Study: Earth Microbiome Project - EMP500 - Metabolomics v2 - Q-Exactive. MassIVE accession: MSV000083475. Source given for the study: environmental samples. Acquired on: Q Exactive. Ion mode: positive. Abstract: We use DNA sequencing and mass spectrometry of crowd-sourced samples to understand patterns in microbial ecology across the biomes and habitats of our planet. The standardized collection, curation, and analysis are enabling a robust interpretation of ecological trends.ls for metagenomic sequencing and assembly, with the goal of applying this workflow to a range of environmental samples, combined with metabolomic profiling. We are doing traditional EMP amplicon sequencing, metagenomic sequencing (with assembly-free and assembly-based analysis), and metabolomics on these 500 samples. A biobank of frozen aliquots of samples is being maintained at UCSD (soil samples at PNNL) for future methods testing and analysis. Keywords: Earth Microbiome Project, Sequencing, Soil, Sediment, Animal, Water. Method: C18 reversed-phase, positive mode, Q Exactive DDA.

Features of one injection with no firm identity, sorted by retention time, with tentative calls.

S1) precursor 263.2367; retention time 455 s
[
    57.0703 / 16.47% = C4H9+
    67.0545 / 29.69% = C5H7+
    69.0701 / 10.27% = C5H9+
    71.0857 / 10.54% = C5H11+
    79.0543 / 7.28% = C6H7+
    81.0699 / 49.32% = C6H9+
    83.0855 / 12.30% = C6H11+
    91.0541 / 11.25% = C7H7+
    93.0698 / 16.19% = C7H9+
    95.0854 / 53.81% = C7H11+
    97.1010 / 6.96% = C7H13+
    105.0698 / 11.90% = C8H9+
    107.0854 / 14.48% = C8H11+
    109.1011 / 35.72% = C8H13+
    119.0853 / 20.10% = C9H11+
    121.1010 / 22.20%
    123.1166 / 18.91% = C9H15+
    133.1010 / 24.35%
    135.1165 / 15.98%
    147.1166 / 18.48%
    149.1323 / 13.44% = C11H17+
    161.1322 / 18.08% = C12H17+
    163.1479 / 12.10% = C12H19+
    165.1635 / 6.90% = C12H21+ (C6H10O lost)
    175.1480 / 13.28% = C13H19+ (C5H12O lost)
    189.1635 / 7.31% = C14H21+ (C4H10O lost)
    245.2261 / 57.13% = C18H29+ (H2O lost)
    263.2366 / 100.00% = precursor
]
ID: Composition C18H31O+; not identified further. Likely class: Fatty Acyls.

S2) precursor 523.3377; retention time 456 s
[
    55.0547 / 2.99%
    57.0339 / 3.45%
    57.0703 / 2.55%
    67.0545 / 4.60% = C5H7+
    69.0701 / 5.18% = C5H9+
    81.0700 / 8.89% = C6H9+
    83.0857 / 3.48%
    95.0855 / 8.61% = C7H11+
    97.1011 / 4.90% = C7H13+
    98.9841 / 52.93% = H4O4P+
    109.1012 / 6.08% = C8H13+
    111.1167 / 2.14%
    123.1167 / 2.45%
    155.0102 / 100.00% = C3H8O5P+
    173.0208 / 19.10% = C3H10O6P+
    229.0472 / 13.18% = C6H14O7P+
]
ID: Tentative composition C26H52O8P+.

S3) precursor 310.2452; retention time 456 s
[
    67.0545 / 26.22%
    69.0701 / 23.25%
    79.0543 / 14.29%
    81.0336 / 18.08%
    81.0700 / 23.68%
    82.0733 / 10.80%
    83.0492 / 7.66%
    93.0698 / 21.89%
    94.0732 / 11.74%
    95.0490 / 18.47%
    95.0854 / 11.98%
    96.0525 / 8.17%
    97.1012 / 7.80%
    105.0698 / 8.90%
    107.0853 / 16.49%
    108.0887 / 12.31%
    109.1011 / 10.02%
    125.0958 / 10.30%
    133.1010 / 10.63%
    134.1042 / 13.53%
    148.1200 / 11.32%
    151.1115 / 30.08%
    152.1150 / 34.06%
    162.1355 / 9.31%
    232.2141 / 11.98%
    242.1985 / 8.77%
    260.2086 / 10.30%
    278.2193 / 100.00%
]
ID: Composition C19H33O3+; not identified further. What was isolated is the M+1 isotope of that ion.

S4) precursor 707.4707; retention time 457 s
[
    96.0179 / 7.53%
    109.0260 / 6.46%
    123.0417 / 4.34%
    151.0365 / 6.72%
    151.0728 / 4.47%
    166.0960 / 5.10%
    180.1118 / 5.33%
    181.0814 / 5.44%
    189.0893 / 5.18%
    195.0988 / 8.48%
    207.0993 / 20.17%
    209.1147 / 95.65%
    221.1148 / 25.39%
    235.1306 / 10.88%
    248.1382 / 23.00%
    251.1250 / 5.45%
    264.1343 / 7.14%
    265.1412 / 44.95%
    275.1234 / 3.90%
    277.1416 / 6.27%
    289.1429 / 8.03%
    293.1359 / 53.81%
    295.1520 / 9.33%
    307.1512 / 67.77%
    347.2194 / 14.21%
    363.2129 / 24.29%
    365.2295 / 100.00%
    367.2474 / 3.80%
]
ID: Tentative composition C35H72KO11+. This ion alone may not settle the call.

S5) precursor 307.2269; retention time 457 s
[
    67.0545 / 60.94% = C5H7+
    69.0701 / 10.91% = C5H9+
    79.0543 / 8.40% = C6H7+
    81.0699 / 100.00% = C6H9+
    83.0855 / 9.66% = C6H11+
    93.0698 / 14.10% = C7H9+
    95.0854 / 100.00% = C7H11+
    107.0854 / 13.61% = C8H11+
    109.1011 / 53.76% = C8H13+
    119.0853 / 6.79% = C9H11+
    121.1010 / 16.93%
    123.1166 / 29.74% = C9H15+
    131.0853 / 9.50% = C10H11+
    133.1010 / 7.98%
    135.1166 / 13.39%
    137.1323 / 15.77% = C10H17+
    145.1011 / 7.12% = C11H13+
    147.1166 / 7.19%
    149.1323 / 9.84% = C11H17+
    151.1479 / 6.84% = C11H19+
    159.1167 / 9.38% = C12H15+
    161.1323 / 7.11% = C12H17+
    163.1115 / 7.34% = C11H15O+
    163.1479 / 7.60% = C12H19+
    173.1323 / 11.49% = C13H17+
    177.1272 / 7.31% = C12H17O+
    243.2104 / 13.06% = C18H27+ (CH2O2 + H2O lost)
    261.2209 / 13.51% = C18H29O+ (CH2O2 lost)
]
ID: Composition C19H31O3+; not identified further. This scan alone may not settle the call.

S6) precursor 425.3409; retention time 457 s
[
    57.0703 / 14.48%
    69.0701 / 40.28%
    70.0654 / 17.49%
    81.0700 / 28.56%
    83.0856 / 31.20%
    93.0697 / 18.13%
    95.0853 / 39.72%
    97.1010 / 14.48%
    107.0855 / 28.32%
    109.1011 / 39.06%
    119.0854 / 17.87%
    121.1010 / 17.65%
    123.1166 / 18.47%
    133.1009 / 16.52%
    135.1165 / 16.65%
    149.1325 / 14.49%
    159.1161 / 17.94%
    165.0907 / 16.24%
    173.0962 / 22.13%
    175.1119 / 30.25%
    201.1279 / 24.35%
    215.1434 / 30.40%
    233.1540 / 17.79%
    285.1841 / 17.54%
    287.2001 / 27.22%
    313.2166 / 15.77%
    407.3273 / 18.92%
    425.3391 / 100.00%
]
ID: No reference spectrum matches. No confident formula. Fragments with one fitting formula: 149.1325 C11H17+, 123.1166 C9H15+, 119.0854 C9H11+, 109.1011 C8H13+, 107.0855 C8H11+, 97.1010 C7H13+, 95.0853 C7H11+, 93.0697 C7H9+, 83.0856 C6H11+, 81.0700 C6H9+, 70.0654 C4H8N+, 69.0701 C5H9+, 57.0703 C4H9+. Possible markers: 70.0654 (proline immonium).

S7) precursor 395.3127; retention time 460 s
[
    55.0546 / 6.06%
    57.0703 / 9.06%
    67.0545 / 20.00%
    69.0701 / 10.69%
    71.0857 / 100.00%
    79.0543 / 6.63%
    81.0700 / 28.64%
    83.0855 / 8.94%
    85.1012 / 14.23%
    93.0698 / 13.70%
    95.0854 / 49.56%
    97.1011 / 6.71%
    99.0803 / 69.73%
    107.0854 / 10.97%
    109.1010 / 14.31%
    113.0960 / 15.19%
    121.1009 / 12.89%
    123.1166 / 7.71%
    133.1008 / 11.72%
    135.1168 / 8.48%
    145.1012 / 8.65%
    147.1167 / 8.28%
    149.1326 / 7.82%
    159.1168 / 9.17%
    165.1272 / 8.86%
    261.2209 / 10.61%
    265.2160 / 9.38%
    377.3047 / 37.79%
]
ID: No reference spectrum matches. Ranked ion formulas (unconfirmed): C22H44NaO4+ 0.17. Fragments with one fitting formula: 165.1272 C11H17O+, 159.1168 C12H15+, 149.1326 C11H17+, 145.1012 C11H13+, 123.1166 C9H15+, 113.0960 C7H13O+, 109.1010 C8H13+, 107.0854 C8H11+, 99.0803 C6H11O+, 97.1011 C7H13+, 95.0854 C7H11+, 93.0698 C7H9+, 85.1012 C6H13+, 83.0855 C6H11+, 81.0700 C6H9+, 79.0543 C6H7+, 71.0857 C5H11+, 69.0701 C5H9+, 67.0545 C5H7+, 57.0703 C4H9+, 55.0546 C4H7+.

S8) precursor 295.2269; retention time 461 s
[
    55.0547 / 32.76% = C4H7+
    57.0703 / 26.42% = C4H9+
    67.0545 / 48.78% = C5H7+
    69.0701 / 72.75% = C5H9+
    71.0857 / 30.10% = C5H11+
    81.0699 / 87.11% = C6H9+
    83.0856 / 59.38% = C6H11+
    93.0698 / 41.21% = C7H9+
    95.0854 / 81.98% = C7H11+
    97.1011 / 61.43% = C7H13+
    105.0698 / 25.00% = C8H9+
    107.0854 / 37.92% = C8H11+
    109.1011 / 59.18% = C8H13+
    119.0854 / 33.96% = C9H11+
    121.1010 / 43.87%
    123.1166 / 31.20% = C9H15+
    133.1010 / 48.22%
    135.1165 / 39.43%
    147.1167 / 40.16%
    149.1323 / 38.82% = C11H17+
    151.1116 / 25.07% = C10H15O+
    161.1323 / 35.72% = C12H17+
    163.1480 / 26.59% = C12H19+
    175.1480 / 27.56% = C13H19+
    245.2261 / 100.00%
    263.2366 / 83.15%
    277.2159 / 31.35% = C18H29O2+ (H2O lost)
    295.2263 / 22.31% = precursor
]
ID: Composition C18H31O3+; not identified further.

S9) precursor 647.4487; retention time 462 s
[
    175.1094 / 2.67%
    195.0988 / 6.34% = C9H16NaO3+
    205.1190 / 2.94%
    207.0987 / 3.06%
    209.1147 / 9.34% = C10H18NaO3+
    219.1357 / 4.61% = C12H20NaO2+
    247.1302 / 100.00% = C13H20NaO3+
    251.1252 / 11.97% = C12H20NaO4+
    281.1356 / 31.15% = C13H22NaO5+
    317.2083 / 7.45% = C18H30NaO3+
    318.2172 / 4.60%
    319.2238 / 6.12% = C18H32NaO3+
    334.2112 / 2.76%
    335.2190 / 6.82% = C18H32NaO4+
    351.2144 / 6.51% = C18H32NaO5+
    353.2292 / 10.56% = C18H34NaO5+
    461.3239 / 2.62%
    491.3340 / 3.95%
    647.4496 / 7.60% = precursor
]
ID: Tentative composition C36H64NaO8+. This ion alone may not settle the call.

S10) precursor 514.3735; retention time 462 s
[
    55.0548 / 30.08% = C4H7+
    67.0546 / 50.24% = C5H7+
    69.0702 / 31.08% = C5H9+
    71.0858 / 34.62% = C5H11+
    79.0544 / 32.28% = C6H7+
    81.0699 / 69.09% = C6H9+
    83.0857 / 29.76% = C6H11+
    93.0697 / 53.86% = C7H9+
    95.0854 / 55.86% = C7H11+
    97.1011 / 47.31% = C7H13+
    99.0805 / 38.43% = C6H11O+
    105.0699 / 22.51% = C8H9+
    107.0854 / 48.46% = C8H11+
    119.0855 / 22.07% = C9H11+
    121.1011 / 34.77%
    125.0961 / 63.33% = C8H13O+
    133.1012 / 29.98%
    135.1164 / 36.60%
    139.1118 / 44.31% = C9H15O+
    149.1324 / 47.12% = C11H17+
    159.1165 / 26.29% = C12H15+
    161.1324 / 23.23% = C12H17+
    189.1120 / 33.59% = C9H17O4+
    195.1374 / 50.29% = C12H19O2+
    227.1647 / 29.74% = C13H23O3+
    277.2158 / 100.00% = C18H29O2+
    309.2420 / 22.14% = C19H33O3+
    379.2465 / 22.91%
]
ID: Tentative composition C28H52NO7+.

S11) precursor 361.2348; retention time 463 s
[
    55.0546 / 5.75% = C4H7+
    57.0702 / 5.27% = C4H9+
    67.0546 / 5.86% = C5H7+
    69.0701 / 9.47% = C5H9+
    71.0857 / 6.51% = C5H11+
    81.0699 / 7.67% = C6H9+
    83.0858 / 5.11% = C6H11+
    91.8645 / 5.55%
    91.8699 / 5.70%
    93.0697 / 5.33% = C7H9+
    95.0854 / 11.50% = C7H11+
    107.0851 / 5.38% = C8H11+
    109.1007 / 4.24% = C8H13+
    109.8492 / 3.75%
    111.0800 / 3.73% = C7H11O+
    137.0597 / 6.81% = C8H9O2+
    175.1124 / 5.88% = C12H15O+
    185.9349 / 4.22%
    193.9137 / 4.21%
    217.1384 / 4.61%
    223.1302 / 7.17% = C11H20NaO3+
    236.9762 / 4.40%
    301.2506 / 7.12%
    333.2793 / 7.97%
    343.1824 / 5.58%
    343.2241 / 65.62% = C20H32NaO3+ (H2O lost)
    346.8093 / 4.12%
    361.2340 / 100.00% = precursor
]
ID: C20H34NaO4+; most likely C20H34O4 as [M+Na]+. No structure assigned.

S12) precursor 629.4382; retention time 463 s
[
    317.2083 / 100.00% = C18H30NaO3+
    335.2189 / 44.04% = C18H32NaO4+
    629.4384 / 33.47% = precursor
]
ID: C36H62NaO7+; most likely C36H62O7 as [M+Na]+. No structure assigned.

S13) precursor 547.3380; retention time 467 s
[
    55.0546 / 7.45% = C4H7+
    57.0339 / 10.84% = C3H5O+
    57.0703 / 4.89% = C4H9+
    67.0545 / 14.50% = C5H7+
    69.0701 / 12.88% = C5H9+
    71.0494 / 22.58% = C4H7O+
    71.0857 / 2.74%
    79.0545 / 3.06%
    81.0700 / 30.66% = C6H9+
    83.0856 / 15.20% = C6H11+
    93.0698 / 3.98%
    95.0854 / 30.64% = C7H11+
    97.1011 / 14.36% = C7H13+
    98.9841 / 14.31% = H4O4P+
    109.1010 / 17.14% = C8H13+
    111.1167 / 6.02% = C8H15+
    121.1010 / 4.73%
    123.1166 / 6.88% = C9H15+
    135.1165 / 2.71%
    136.9996 / 28.39% = C3H6O4P+
    137.1323 / 3.44%
    145.0858 / 54.39% = C7H13O3+
    155.0102 / 100.00% = C3H8O5P+
    182.0491 / 6.40%
    193.0259 / 15.56% = C6H10O5P+
    211.0363 / 20.20% = C6H12O6P+
    225.0522 / 12.17% = C7H14O6P+
    281.0780 / 69.53% = C10H18O7P+
]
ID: Tentative composition C28H52O8P+.

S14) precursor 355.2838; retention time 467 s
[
    55.0546 / 14.29% = C4H7+
    57.0703 / 14.76% = C4H9+
    67.0545 / 49.83% = C5H7+
    69.0701 / 30.18% = C5H9+
    79.0543 / 9.60% = C6H7+
    81.0700 / 73.19% = C6H9+
    83.0854 / 36.08% = C6H11+
    90.0549 / 100.00%
    91.0583 / 20.07%
    93.0698 / 16.72% = C7H9+
    95.0854 / 82.03% = C7H11+
    97.1011 / 26.10% = C7H13+
    107.0854 / 20.29% = C8H11+
    109.1011 / 53.52% = C8H13+
    119.0853 / 13.39% = C9H11+
    121.1008 / 31.40%
    123.1165 / 20.29% = C9H15+
    133.1012 / 16.03%
    135.1168 / 24.74%
    137.1323 / 10.84% = C10H17+
    147.1171 / 11.42%
    149.1322 / 17.09% = C11H17+
    161.1325 / 11.77% = C12H17+
    163.1479 / 11.80% = C12H19+
    175.1481 / 18.99% = C13H19+
    245.2262 / 13.40% = C18H29+
    263.2368 / 61.28% = C18H31O+ (C3H8O3 lost)
    337.2722 / 15.23%
]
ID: Composition C21H39O4+; not identified further.

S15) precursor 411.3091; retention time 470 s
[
    67.0546 / 27.12% = C5H7+
    69.0703 / 28.86% = C5H9+
    71.0858 / 60.64% = C5H11+
    81.0700 / 61.82% = C6H9+
    83.0855 / 20.19% = C6H11+
    93.0698 / 42.77% = C7H9+
    95.0854 / 43.16% = C7H11+
    99.0803 / 36.67% = C6H11O+
    105.0698 / 19.03% = C8H9+
    107.0855 / 27.95% = C8H11+
    109.1011 / 26.68% = C8H13+
    119.0855 / 23.22% = C9H11+
    121.1012 / 24.61%
    131.0853 / 23.14% = C10H11+
    133.1012 / 28.32%
    135.1167 / 27.17%
    145.1012 / 26.61% = C11H13+
    147.1170 / 22.50%
    149.1328 / 27.03% = C11H17+
    157.1011 / 23.50% = C12H13+
    159.1169 / 49.07% = C12H15+
    171.1168 / 17.19% = C13H15+
    177.1273 / 100.00% = C12H17O+
    187.1480 / 18.47% = C14H19+
    195.1377 / 21.72% = C12H19O2+
    239.1802 / 17.25%
    257.1897 / 25.93%
    393.3528 / 34.52%
]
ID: C24H43O5+; most likely C24H42O5 as [M+H]+. No structure assigned. This scan alone may not settle the call.

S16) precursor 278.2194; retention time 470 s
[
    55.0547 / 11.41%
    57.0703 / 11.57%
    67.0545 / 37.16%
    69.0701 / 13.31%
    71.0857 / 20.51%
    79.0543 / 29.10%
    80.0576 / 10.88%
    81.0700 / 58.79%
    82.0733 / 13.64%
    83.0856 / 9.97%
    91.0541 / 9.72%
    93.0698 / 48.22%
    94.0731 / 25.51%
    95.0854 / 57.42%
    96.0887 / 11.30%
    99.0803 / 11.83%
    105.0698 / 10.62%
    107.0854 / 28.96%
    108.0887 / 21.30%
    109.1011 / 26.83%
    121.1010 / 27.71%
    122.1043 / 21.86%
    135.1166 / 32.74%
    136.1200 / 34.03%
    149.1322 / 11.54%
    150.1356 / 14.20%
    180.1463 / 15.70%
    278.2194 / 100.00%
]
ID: Composition C18H29O2+; not identified further. What was isolated is the M+1 isotope of that ion.

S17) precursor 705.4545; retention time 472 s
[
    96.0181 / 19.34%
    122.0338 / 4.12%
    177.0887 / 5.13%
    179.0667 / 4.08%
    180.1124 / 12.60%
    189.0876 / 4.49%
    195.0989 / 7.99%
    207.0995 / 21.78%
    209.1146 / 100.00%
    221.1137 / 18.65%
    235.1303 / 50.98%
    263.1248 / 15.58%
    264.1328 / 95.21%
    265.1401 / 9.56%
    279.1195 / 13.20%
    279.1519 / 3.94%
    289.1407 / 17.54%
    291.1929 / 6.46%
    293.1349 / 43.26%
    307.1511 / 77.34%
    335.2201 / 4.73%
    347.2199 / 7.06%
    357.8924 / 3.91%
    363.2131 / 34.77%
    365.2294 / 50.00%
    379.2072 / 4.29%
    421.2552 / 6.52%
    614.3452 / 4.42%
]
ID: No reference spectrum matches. Ranked ion formulas (unconfirmed): C38H66NaO10+ 0.15.

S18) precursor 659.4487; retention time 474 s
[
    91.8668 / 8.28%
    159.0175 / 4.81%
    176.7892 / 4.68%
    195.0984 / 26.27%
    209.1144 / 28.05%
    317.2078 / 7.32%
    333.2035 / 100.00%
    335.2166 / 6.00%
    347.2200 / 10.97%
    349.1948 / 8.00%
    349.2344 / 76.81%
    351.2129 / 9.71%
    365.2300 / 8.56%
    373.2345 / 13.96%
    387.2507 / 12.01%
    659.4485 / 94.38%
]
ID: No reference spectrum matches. Ranked ion formulas (unconfirmed): C37H64NaO8+ 0.60. If right, neutral C37H64O8, [M+Na]+. Assuming C37H64NaO8+: assigned ions: 387.2507 C22H36NaO4+, 373.2345 C21H34NaO4+, 365.2300 C19H34NaO5+, 351.2129 C18H32NaO5+, 349.2344 C19H34NaO4+, 347.2200 C19H32NaO4+, 333.2035 C18H30NaO4+, 317.2078 C18H30NaO3+, 209.1144 C10H18NaO3+, 195.0984 C9H16NaO3+.

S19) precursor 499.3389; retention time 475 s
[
    57.0704 / 100.00% = C4H9+
    85.0648 / 12.92% = C5H9O+
    109.0284 / 3.96%
    127.0388 / 6.32% = C6H7O3+
    211.0963 / 2.05%
    499.3389 / 29.15% = precursor
]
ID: Tentative composition C29H48NaO5+. This ion alone may not settle the call.
